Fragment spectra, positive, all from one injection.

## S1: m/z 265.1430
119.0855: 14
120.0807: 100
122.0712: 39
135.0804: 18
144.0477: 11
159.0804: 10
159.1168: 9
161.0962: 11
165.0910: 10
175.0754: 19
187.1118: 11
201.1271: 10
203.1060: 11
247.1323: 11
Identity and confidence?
Neutral losses: H2O to 247.1323, CH2O2 + H2O to 201.1271, C6H10O4 to 119.0855. Low-mass fragments fit 159.1168 C12H15+, 135.0804 C9H11O+, 122.0712 C6H8N3+, 120.0807 C8H10N+, 119.0855 C9H11+. Possible markers: 120.0807 (phenylalanine immonium). Formula: undetermined. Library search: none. RT = 93 s

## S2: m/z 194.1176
58.0656: 21 [C3H8N+]
91.0543: 2
95.0490: 2
107.0488: 4 [C7H7O+ (loss of C4H9NO)]
119.0854: 4 [C9H11+ (loss of C2H5NO2)]
133.1010: 1
135.0440: 64 [C8H7O2+ (loss of C3H9N)]
136.0469: 1
145.0287: 2
166.0861: 1
175.0754: 1
177.0541: 4
177.1384: 4
194.1174: 100 [C11H16NO2+ precursor]
Annotation?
Tentatively (4-carboxyphenyl)methyl-trimethylazanium, C[N+](C)(C)Cc1ccc(C(=O)O)cc1 or a related isomer (C11H16NO2, [M]+). Estimated probability 0.52. RT = 100 s.
Chance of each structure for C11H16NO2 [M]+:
  (4-carboxyphenyl)methyl-trimethylazanium, C[N+](C)(C)Cc1ccc(C(=O)O)cc1 (48%)
  (3-carboxyphenyl)methyl-trimethylazanium, C[N+](C)(C)Cc1cccc(C(=O)O)c1 (6%)
  something else (46%)

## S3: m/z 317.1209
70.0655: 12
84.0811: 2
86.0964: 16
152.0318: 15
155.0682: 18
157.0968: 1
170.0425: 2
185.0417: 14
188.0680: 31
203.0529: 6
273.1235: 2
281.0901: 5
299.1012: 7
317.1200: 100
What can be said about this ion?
Neutral losses: C6H10O5 to 155.0682. Low-mass fragments fit 86.0964 C5H12N+, 84.0811 C5H10N+, 70.0655 C4H8N+. Possible markers: 86.0964 (leucine or isoleucine immonium), 70.0655 (proline immonium). Formula: undetermined. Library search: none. RT = 96 s

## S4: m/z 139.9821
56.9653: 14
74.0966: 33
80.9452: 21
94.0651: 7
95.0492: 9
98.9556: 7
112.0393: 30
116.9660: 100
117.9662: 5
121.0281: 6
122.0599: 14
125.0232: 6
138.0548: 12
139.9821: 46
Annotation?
Likely inorganic or metal-containing ion. A better scan would help confirm this. Estimated probability 0.78. RT = 95 s

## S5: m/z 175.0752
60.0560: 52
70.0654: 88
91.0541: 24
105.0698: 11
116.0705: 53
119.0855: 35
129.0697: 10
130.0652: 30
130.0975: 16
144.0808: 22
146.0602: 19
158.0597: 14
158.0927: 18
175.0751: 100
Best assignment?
Neutral losses: CH2O2 to 129.0697. Low-mass fragments fit 130.0652 C9H8N+, 129.0697 C10H9+, 119.0855 C9H11+, 105.0698 C8H9+, 91.0541 C7H7+, 70.0654 C4H8N+. Possible markers: 130.0652 (indole methylene), 91.0541 (benzyl or tropylium), 70.0654 (proline immonium). Formula: undetermined. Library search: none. RT = 97 s

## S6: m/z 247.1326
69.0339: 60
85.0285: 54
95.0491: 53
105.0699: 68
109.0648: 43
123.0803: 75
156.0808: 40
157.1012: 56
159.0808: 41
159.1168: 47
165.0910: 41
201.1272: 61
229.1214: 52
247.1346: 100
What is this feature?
Neutral losses: H2O to 229.1214, CH2O2 to 201.1272. Low-mass fragments fit 159.1168 C12H15+, 157.1012 C12H13+, 123.0803 C8H11O+, 109.0648 C7H9O+, 105.0699 C8H9+, 95.0491 C6H7O+, 85.0285 C4H5O2+, 69.0339 C4H5O+. Formula: undetermined. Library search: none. RT = 94 s

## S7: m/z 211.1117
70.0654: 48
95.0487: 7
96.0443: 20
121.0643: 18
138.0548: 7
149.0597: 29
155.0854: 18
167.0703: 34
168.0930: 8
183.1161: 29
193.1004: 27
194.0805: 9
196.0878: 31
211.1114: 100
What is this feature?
Neutral losses: H2O to 193.1004, CO to 183.1161. Low-mass fragments fit 155.0854 C12H11+. Formula: undetermined. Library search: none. RT = 98 s

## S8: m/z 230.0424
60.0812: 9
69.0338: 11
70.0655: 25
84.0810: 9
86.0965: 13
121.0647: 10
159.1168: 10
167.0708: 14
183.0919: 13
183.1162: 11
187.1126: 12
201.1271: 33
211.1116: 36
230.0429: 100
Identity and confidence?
Best ion formula, uncertain: C10H9NNaO4+. Another ion of the same compound would help confirm this. RT = 98 s

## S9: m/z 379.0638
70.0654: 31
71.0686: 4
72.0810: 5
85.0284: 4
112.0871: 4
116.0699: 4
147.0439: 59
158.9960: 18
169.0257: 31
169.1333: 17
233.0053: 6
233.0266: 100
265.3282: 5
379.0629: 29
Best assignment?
Low-mass fragments fit 169.1333 C9H17N2O+, 72.0810 C4H10N+, 70.0654 C4H8N+. Possible markers: 70.0654 (proline immonium). Formula: undetermined. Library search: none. RT = 93 s

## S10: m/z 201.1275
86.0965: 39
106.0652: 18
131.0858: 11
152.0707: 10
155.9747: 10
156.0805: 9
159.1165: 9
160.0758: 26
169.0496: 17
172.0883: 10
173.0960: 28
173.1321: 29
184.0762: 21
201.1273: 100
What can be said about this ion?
Neutral losses: CO to 173.1321, C2H4 to 173.0960, C2H2O to 159.1165. Low-mass fragments fit 173.1321 C13H17+, 159.1165 C12H15+, 156.0805 C11H10N+, 131.0858 C10H11+. Formula: undetermined. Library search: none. RT = 99 s

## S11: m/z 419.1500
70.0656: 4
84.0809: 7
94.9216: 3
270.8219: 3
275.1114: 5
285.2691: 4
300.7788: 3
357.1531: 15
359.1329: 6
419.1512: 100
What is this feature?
Ranked ion formulas (unconfirmed): C20H21F2N4O4+ 0.88. If right, neutral C20H20F2N4O4, [M+H]+. Under C20H21F2N4O4+: assigned ions: 357.1531 C19H19F2N4O+, 84.0809 C5H10N+, 70.0656 C4H8N+. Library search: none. RT = 90 s

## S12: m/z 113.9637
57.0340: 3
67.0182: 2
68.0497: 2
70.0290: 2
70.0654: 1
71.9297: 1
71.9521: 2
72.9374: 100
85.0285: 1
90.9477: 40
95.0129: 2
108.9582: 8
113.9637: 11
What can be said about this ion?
Likely iron adduct ion: FeC2H4NO+. Estimated probability 0.97. RT = 90 s

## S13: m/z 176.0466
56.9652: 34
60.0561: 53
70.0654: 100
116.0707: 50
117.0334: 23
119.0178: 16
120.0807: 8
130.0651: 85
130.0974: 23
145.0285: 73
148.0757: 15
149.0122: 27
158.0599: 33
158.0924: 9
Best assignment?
Low-mass fragments fit 116.0707 C5H10NO2+, 70.0654 C4H8N+. Possible markers: 70.0654 (proline immonium). Formula: undetermined. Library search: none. RT = 88 s

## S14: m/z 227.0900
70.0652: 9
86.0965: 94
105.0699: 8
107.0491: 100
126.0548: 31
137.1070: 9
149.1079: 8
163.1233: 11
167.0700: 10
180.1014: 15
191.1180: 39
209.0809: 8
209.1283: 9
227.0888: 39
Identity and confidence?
Low-mass fragments fit 107.0491 C7H7O+, 105.0699 C8H9+, 70.0652 C4H8N+. Formula: undetermined. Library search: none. RT = 94 s

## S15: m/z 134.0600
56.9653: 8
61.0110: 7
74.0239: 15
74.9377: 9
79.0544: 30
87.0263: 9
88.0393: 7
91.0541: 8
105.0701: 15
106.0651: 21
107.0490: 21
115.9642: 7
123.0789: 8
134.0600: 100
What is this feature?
Best ion formula, uncertain: C8H8NO+. RT = 99 s

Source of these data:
Source given for the study: C57BL/6N
Instrument: Q Exactive
Latitude and longitude as deposited: 42.06 N, 87.67 W
Time: pre sleep deprivation
Material: control food
Method: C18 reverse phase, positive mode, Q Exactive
Extract: methanol-water (1:1)
Title: ONR Primary - Stool
